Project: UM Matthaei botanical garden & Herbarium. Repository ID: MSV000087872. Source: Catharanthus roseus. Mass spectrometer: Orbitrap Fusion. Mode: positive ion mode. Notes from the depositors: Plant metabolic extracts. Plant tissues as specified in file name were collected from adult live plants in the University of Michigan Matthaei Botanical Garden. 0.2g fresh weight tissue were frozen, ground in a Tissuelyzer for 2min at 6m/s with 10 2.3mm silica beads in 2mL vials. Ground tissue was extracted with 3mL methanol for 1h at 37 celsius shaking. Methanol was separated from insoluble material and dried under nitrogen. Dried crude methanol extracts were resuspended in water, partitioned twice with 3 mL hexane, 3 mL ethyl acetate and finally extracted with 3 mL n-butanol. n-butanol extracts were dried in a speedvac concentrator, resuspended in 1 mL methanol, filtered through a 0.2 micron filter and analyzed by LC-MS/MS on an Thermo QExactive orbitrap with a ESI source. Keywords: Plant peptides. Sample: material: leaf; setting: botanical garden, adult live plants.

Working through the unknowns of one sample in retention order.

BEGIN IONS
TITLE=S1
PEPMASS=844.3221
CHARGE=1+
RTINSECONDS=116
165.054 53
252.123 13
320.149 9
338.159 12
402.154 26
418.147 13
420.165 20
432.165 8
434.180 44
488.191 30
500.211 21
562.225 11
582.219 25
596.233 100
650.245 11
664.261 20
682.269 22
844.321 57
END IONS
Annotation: Mass differences fit C6H10O5 to 682.269, C6H12O6 to 664.261. Formula: undetermined. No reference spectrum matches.

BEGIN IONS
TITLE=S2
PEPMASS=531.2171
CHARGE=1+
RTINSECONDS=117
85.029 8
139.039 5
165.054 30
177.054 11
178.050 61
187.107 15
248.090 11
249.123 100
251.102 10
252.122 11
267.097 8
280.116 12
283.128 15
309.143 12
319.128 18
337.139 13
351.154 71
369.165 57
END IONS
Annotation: Mass differences fit C6H10O5 to 369.165, C6H12O6 to 351.154. Small ions: 85.029 C4H5O2+. Tentative formulas, best first: C23H35N2O12+ (score 0.22, explains 100%). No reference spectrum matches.

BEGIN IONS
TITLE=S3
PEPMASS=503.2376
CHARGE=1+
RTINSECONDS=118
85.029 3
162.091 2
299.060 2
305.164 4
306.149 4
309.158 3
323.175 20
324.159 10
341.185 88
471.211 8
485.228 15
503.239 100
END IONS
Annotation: Likely formula C26H34N2O8 ([M+H]+, ion C26H35N2O8+).
Peak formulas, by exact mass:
503.239 C26H35N2O8+ (precursor)
485.228 C26H33N2O7+
471.211 C25H31N2O7+
341.185 C20H25N2O3+
324.159 C20H22NO3+
323.175 C20H23N2O2+
306.149 C20H20NO2+
305.164 C20H21N2O+

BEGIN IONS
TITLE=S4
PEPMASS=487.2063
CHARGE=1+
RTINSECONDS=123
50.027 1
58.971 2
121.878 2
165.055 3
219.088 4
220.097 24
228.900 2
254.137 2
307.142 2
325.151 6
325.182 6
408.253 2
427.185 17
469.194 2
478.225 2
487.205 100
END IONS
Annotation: Mass differences fit C2H4O2 to 427.185. Tentative formulas, best first: C25H31N2O8+ (score 0.43, explains 68%). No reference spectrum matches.

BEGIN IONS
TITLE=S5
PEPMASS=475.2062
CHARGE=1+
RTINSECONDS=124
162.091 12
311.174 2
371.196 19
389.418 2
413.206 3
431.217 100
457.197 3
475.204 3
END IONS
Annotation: Tentative composition C24H31N2O8+. A better scan would help confirm this.
Peak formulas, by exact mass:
475.204 C24H31N2O8+ (precursor)
431.217 C23H31N2O6+
371.196 C21H27N2O4+
162.091 C10H12NO+

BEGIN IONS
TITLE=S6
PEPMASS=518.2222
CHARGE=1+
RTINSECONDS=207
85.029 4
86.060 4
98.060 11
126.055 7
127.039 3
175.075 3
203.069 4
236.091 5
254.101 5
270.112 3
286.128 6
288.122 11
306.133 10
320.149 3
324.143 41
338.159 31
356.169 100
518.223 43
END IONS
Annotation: Tentative composition C23H36NO12+.
Peak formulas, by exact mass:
518.223 C23H36NO12+ (precursor)
356.169 C17H26NO7+
338.159 C17H24NO6+
324.143 C16H22NO6+
306.133 C16H20NO5+
286.128 C13H20NO6+
254.101 C12H16NO5+
236.091 C12H14NO4+
126.055 C6H8NO2+
98.060 C5H8NO+

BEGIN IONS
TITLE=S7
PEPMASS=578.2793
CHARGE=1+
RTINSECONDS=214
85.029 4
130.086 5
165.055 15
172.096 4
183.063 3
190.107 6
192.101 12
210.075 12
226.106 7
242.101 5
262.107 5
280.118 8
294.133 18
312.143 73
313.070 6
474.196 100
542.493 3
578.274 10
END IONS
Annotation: Tentative formulas, best first: C26H44NO13+ (score 0.44, explains 89%). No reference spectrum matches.

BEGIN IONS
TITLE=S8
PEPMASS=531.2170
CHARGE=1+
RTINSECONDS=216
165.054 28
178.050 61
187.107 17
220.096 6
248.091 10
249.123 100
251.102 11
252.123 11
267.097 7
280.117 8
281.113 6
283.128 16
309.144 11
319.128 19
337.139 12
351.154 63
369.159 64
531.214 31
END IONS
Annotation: Tentative composition C23H35N2O12+. Another ion of the same compound would help confirm this.
Peak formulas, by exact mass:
531.214 C23H35N2O12+ (precursor)
369.159 C21H23NO5+•
351.154 C17H23N2O6+
337.139 C16H21N2O6+
319.128 C16H19N2O5+
309.144 C15H21N2O5+
283.128 C13H19N2O5+
281.113 C13H17N2O5+
280.117 C14H18NO5+
267.097 C12H15N2O5+
252.123 C13H18NO4+
251.102 C12H15N2O4+
249.123 C13H17N2O3+
248.091 C13H14NO4+
220.096 C12H14NO3+
187.107 C8H15N2O3+
178.050 C9H8NO3+
165.054 C9H9O3+

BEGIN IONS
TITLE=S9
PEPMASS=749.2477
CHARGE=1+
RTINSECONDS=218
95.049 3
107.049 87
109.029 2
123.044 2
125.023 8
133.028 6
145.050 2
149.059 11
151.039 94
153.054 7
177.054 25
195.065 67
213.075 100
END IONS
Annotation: Tentative composition C32H45O20+.
Peak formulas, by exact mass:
213.075 C10H13O5+
195.065 C10H11O4+
177.054 C10H9O3+
153.054 C8H9O3+
151.039 C8H7O3+
149.059 C9H9O2+
133.028 C8H5O2+
125.023 C6H5O3+
107.049 C7H7O+
Candidates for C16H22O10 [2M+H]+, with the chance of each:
Secologanate, C=CC1C(OC2OC(CO)C(O)C(O)C2O)OC=C(C(=O)O)C1CC=O, p=0.14
Secologanic acid, C=CC1C(OC2OC(CO)C(O)C(O)C2O)OC=C2C(=O)OC(O)CC21, p=0.10
not listed, p=0.76

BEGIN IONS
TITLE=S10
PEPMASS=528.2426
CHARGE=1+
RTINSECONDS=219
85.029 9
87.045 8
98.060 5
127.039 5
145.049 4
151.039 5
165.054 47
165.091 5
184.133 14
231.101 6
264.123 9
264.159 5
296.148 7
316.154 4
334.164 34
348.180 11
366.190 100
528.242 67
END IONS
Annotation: Likely formula C25H37NO11 ([M+H]+, ion C25H38NO11+).
Peak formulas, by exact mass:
528.242 C25H38NO11+ (precursor)
366.190 C19H28NO6+
348.180 C19H26NO5+
334.164 C18H24NO5+
316.154 C18H22NO4+
296.148 C15H22NO5+
264.159 C15H22NO3+
264.123 C14H18NO4+
231.101 C14H15O3+
184.133 C10H18NO2+
165.091 C10H13O2+
165.054 C9H9O3+
151.039 C8H7O3+
145.049 C6H9O4+
127.039 C6H7O3+
98.060 C5H8NO+
87.045 C4H7O2+
85.029 C4H5O2+
Candidates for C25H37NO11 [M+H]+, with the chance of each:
C=CC1C(OC2OC(CO)C(O)C(O)C2O)OC=C(C(=O)OC)C1C=CC1CCCN1CCCC(=O)O (in silico), p=0.12
not listed, p=0.88

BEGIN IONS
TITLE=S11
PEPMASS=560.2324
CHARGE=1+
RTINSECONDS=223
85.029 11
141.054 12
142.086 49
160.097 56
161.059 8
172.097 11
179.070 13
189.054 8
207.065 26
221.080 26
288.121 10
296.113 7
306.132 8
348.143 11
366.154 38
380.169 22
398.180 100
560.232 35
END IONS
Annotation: Tentative composition C25H38NO13+. A better scan would help confirm this.
Peak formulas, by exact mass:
560.232 C25H38NO13+ (precursor)
398.180 C19H28NO8+
380.169 C19H26NO7+
366.154 C18H24NO7+
348.143 C18H22NO6+
296.113 C14H18NO6+
221.080 C12H13O4+
207.065 C11H11O4+
189.054 C11H9O3+
179.070 C10H11O3+
172.097 C8H14NO3+
161.059 C10H9O2+
160.097 C7H14NO3+
141.054 C7H9O3+
85.029 C4H5O2+

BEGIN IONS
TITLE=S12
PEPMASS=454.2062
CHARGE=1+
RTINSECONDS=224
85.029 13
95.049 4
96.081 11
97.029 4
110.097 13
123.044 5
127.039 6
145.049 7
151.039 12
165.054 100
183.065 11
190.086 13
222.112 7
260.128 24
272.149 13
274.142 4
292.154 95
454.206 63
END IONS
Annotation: Tentative composition C22H32NO9+.
Peak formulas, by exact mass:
454.206 C22H32NO9+ (precursor)
292.154 C16H22NO4+
272.149 C13H22NO5+
260.128 C15H18NO3+
222.112 C12H16NO3+
190.086 C11H12NO2+
183.065 C9H11O4+
165.054 C9H9O3+
151.039 C8H7O3+
145.049 C6H9O4+
127.039 C6H7O3+
123.044 C7H7O2+
110.097 C7H12N+
97.029 C5H5O2+
96.081 C6H10N+
85.029 C4H5O2+

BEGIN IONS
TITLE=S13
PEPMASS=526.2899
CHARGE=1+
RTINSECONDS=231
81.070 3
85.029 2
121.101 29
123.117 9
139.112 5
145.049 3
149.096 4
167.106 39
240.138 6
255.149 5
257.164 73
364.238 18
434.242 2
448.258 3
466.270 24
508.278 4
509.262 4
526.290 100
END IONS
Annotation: Likely formula C29H39N3O6 ([M+H]+, ion C29H40N3O6+).
Peak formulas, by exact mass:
526.290 C29H40N3O6+ (precursor)
466.270 C27H36N3O4+
364.238 C23H30N3O+
257.164 C16H21N2O+
255.149 C16H19N2O+
240.138 C16H18NO+
167.106 C10H15O2+
149.096 C10H13O+
139.112 C9H15O+
123.117 C9H15+
121.101 C9H13+

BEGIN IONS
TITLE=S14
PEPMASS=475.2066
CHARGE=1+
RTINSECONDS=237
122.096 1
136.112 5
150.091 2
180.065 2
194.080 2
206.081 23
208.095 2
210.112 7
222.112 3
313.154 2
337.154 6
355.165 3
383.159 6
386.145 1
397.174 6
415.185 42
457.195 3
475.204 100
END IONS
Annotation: Mass differences fit C2H4O2 to 415.185. Small ions: 136.112 C9H14N+. Formula: undetermined. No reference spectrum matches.

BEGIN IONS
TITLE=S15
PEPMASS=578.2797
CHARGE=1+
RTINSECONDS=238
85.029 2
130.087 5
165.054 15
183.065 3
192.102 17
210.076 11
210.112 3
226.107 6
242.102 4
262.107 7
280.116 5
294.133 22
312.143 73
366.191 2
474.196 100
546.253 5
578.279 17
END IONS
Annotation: Tentative composition C26H44NO13+. A better scan would help confirm this.
Peak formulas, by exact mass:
578.279 C26H44NO13+ (precursor)
546.253 C25H40NO12+
474.196 C21H32NO11+
312.143 C15H22NO6+
294.133 C15H20NO5+
262.107 C14H16NO4+
226.107 C11H16NO4+
210.076 C10H12NO4+
192.102 C11H14NO2+
165.054 C9H9O3+
